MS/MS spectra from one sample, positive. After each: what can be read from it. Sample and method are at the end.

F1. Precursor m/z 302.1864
81.070[0.07] [C6H9+]
93.070[0.10] [C7H9+]
107.086[0.50] [C8H11+]
109.101[0.05] [C8H13+]
123.117[0.76] [C9H15+]
133.101[0.06] [C10H13+]
134.071[1.00] [C7H8N3+]
151.112[0.14] [C10H15O+]
169.122[0.10] [C10H17O2+]
302.188[0.10] [C17H24N3O2+ (precursor)]
Interpretation: Likely formula C17H23N3O2 ([M+H]+, ion C17H24N3O2+). Eluted at 9.1 min.

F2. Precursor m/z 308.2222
93.070[0.43] [C7H9+]
115.112[0.45] [C7H15O+]
116.115[0.37]
117.091[0.43] [C6H13O2+]
118.094[0.41]
141.091[0.61] [C8H13O2+]
174.157[0.44]
193.123[0.39] [C12H17O2+]
273.186[0.61]
291.197[1.00]
Interpretation: Ion formula C18H30NO3+; adduct and structure open. Eluted at 9.2 min.

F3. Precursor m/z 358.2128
95.086[0.14] [C7H11+]
99.044[0.25] [C5H7O2+]
107.086[0.11] [C8H11+]
109.101[1.00] [C8H13+]
134.071[0.13] [C7H8N3+]
147.117[0.11] [C11H15+]
189.127[0.13] [C13H17O+]
207.138[0.47] [C13H19O2+]
225.149[0.11] [C13H21O3+]
358.214[0.18] [C20H28N3O3+ (precursor)]
Interpretation: Ion formula probably C20H28N3O3+. Eluted at 9.2 min.

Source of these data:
Source given for the study: environmental samples
MS platform: Q Exactive
Study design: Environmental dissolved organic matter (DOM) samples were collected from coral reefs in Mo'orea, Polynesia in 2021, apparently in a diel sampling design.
Material: reef water dissolved organic matter
Setting: coral reef
Data set: Moorea2021 Diel PearlJam Recharge
